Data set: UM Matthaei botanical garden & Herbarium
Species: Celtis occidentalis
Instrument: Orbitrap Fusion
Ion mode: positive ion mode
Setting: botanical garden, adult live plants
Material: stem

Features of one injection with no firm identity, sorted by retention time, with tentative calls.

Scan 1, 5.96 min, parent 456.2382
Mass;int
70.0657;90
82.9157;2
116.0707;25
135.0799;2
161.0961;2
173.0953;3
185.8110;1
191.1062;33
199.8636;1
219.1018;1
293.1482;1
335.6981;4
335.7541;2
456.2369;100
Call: C26H34NO6+; most likely C26H33NO6 as [M+H]+. No structure assigned. Confidence 0.86.
Annotated peaks: m/z 70.0657 C4H8N+; m/z 116.0707 C5H10NO2+; m/z 191.1062 C12H15O2+; m/z 456.2369 precursor
Ranked candidates for C26H33NO6 [M+H]+: CC(C)(c1ccc(OCC(O)COC(=O)C2CCCN2)cc1)c1ccc(OCC2CO2)cc1 (in silico) (0.11); not listed (0.89)

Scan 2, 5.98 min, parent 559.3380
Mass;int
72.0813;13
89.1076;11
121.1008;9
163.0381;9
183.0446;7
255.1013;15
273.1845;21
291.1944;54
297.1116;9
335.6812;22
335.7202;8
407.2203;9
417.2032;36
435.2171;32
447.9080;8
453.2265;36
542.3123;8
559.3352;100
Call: Mass differences fit NH3 to 542.3123. Small ions: 121.1008 C9H13+, 89.1076 C4H13N2+, 72.0813 C4H10N+.

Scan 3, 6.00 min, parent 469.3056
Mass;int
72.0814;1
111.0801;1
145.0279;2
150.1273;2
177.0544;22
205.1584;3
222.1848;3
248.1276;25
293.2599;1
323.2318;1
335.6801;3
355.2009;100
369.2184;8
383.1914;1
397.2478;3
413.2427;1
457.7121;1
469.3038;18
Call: Tentative composition C28H41N2O4+. Confidence 0.80.
Annotated peaks: m/z 177.0544 C10H9O3+; m/z 248.1276 C14H18NO3+; m/z 355.2009 C21H27N2O3+; m/z 369.2184 C22H29N2O3+; m/z 469.3038 precursor

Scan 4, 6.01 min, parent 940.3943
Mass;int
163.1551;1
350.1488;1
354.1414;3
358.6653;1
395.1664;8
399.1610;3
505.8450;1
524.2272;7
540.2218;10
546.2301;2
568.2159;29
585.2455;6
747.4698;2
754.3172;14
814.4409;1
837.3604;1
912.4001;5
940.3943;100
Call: C48H55N9NaO10+; most likely C48H55N9O10 as [M+Na]+. No structure assigned. This ion alone may not settle the call. Confidence 0.70.
Annotated peaks: m/z 912.4001 C47H55N9NaO9+; m/z 940.3943 precursor

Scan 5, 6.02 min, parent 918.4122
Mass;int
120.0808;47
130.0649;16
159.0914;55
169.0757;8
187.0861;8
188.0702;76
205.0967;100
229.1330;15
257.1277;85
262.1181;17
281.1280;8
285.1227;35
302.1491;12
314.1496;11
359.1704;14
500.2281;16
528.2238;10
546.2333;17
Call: C48H56N9O10+; most likely C48H55N9O10 as [M+H]+. No structure assigned. Confidence 0.75.
Annotated peaks: m/z 120.0808 C8H10N+; m/z 130.0649 C9H8N+; m/z 159.0914 C10H11N2+; m/z 169.0757 C11H9N2+; m/z 187.0861 C11H11N2O+; m/z 188.0702 C11H10NO2+; m/z 205.0967 C11H13N2O2+; m/z 229.1330 C14H17N2O+; m/z 257.1277 C15H17N2O2+; m/z 262.1181 C13H16N3O3+; m/z 281.1280 C17H17N2O2+; m/z 285.1227 C16H17N2O3+; m/z 314.1496 C17H20N3O3+

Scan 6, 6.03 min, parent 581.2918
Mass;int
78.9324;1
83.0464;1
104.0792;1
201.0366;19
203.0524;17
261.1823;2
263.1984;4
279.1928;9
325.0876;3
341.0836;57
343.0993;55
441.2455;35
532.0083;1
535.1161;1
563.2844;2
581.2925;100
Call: C28H46NaO11+; most likely C28H46O11 as [M+Na]+. No structure assigned. Confidence 0.84.
Annotated peaks: m/z 201.0366 C6H10NaO6+; m/z 203.0524 C6H12NaO6+; m/z 261.1823 C15H26NaO2+; m/z 263.1984 C15H28NaO2+; m/z 279.1928 C15H28NaO3+; m/z 341.0836 C13H18NaO9+; m/z 343.0993 C13H20NaO9+; m/z 441.2455 C21H38NaO8+; m/z 563.2844 C28H44NaO10+; m/z 581.2925 precursor

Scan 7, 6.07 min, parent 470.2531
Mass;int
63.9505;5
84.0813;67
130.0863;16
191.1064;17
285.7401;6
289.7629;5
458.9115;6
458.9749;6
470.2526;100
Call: Tentative formulas, best first: C27H36NO6+ 0.51. Assuming C27H36NO6+: assigned ions: 191.1064 C12H15O2+, 130.0863 C6H12NO2+, 84.0813 C5H10N+.

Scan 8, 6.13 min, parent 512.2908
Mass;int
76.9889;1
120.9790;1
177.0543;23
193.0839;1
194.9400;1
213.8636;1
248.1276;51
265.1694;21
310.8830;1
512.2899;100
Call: Tentative formulas, best first: C32H38N3O3+ 0.14.

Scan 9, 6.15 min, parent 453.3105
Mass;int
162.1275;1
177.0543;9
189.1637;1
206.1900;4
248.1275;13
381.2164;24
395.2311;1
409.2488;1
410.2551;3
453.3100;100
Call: Tentative composition C28H41N2O3+. This scan alone may not settle the call. Confidence 0.82.
Annotated peaks: m/z 177.0543 C10H9O3+; m/z 206.1900 C14H24N+; m/z 248.1275 C14H18NO3+; m/z 381.2164 C23H29N2O3+; m/z 410.2551 C25H34N2O3+•; m/z 453.3100 precursor

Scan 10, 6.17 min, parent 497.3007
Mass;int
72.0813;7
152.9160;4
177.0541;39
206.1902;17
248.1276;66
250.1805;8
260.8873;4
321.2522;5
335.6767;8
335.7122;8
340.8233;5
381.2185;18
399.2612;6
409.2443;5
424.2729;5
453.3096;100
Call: Mass differences fit CO2 to 453.3096. Small ions: 72.0813 C4H10N+. Tentative formulas, best first: C29H41N2O5+ 0.50.

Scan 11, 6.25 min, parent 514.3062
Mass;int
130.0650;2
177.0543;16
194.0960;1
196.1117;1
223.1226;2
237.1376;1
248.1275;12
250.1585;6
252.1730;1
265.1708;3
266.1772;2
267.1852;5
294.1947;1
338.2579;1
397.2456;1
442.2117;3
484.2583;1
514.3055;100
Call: Tentative composition C32H40N3O3+. Confidence 0.81.
Annotated peaks: m/z 130.0650 C9H8N+; m/z 177.0543 C10H9O3+; m/z 194.0960 C14H12N+; m/z 223.1226 C15H15N2+; m/z 248.1275 C14H18NO3+; m/z 250.1585 C18H20N+; m/z 265.1708 C18H21N2+; m/z 266.1772 C18H22N2+•; m/z 267.1852 C18H23N2+; m/z 338.2579 C22H32N3+; m/z 442.2117 C27H28N3O3+; m/z 484.2583 C30H34N3O3+; m/z 514.3055 precursor

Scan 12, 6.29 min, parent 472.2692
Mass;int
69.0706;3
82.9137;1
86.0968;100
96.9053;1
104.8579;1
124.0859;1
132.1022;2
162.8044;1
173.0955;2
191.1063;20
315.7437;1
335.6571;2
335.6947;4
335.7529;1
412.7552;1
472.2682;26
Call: C27H38NO6+; most likely C27H37NO6 as [M+H]+. No structure assigned. This scan alone may not settle the call. Confidence 0.88.
Annotated peaks: m/z 86.0968 C5H12N+; m/z 191.1063 C12H15O2+; m/z 472.2682 precursor

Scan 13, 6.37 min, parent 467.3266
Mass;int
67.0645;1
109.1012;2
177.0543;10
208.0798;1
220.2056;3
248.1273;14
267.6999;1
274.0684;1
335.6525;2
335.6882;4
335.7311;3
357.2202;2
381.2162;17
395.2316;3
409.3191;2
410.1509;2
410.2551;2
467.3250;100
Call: Tentative formulas, best first: C29H43N2O3+ 0.57. If right, neutral C29H42N2O3, [M+H]+. Assuming C29H43N2O3+: fragment formulas: 395.2316 C24H31N2O3+, 381.2162 C23H29N2O3+, 357.2202 C26H29O+, 248.1273 C14H18NO3+, 220.2056 C15H26N+, 177.0543 C10H9O3+, 109.1012 C8H13+.

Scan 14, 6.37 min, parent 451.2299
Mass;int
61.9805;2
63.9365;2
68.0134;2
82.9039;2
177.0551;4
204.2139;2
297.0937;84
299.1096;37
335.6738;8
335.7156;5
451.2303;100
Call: Tentative composition C22H36NaO8+. Confidence 0.60.
Annotated peaks: m/z 177.0551 C10H9O3+; m/z 297.0937 C12H18NaO7+; m/z 299.1096 C12H20NaO7+; m/z 451.2303 precursor

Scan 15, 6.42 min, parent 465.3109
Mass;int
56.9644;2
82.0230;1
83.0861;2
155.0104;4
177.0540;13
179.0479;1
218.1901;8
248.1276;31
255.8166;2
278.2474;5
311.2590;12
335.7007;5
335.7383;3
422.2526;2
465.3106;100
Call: Tentative formulas, best first: C29H41N2O3+ 0.58. If right, neutral C29H40N2O3, [M+H]+. Assuming C29H41N2O3+: main product ions: 311.2590 C19H35O3+, 278.2474 C18H32NO+, 248.1276 C14H18NO3+, 218.1901 C15H24N+, 177.0540 C10H9O3+, 83.0861 C6H11+.
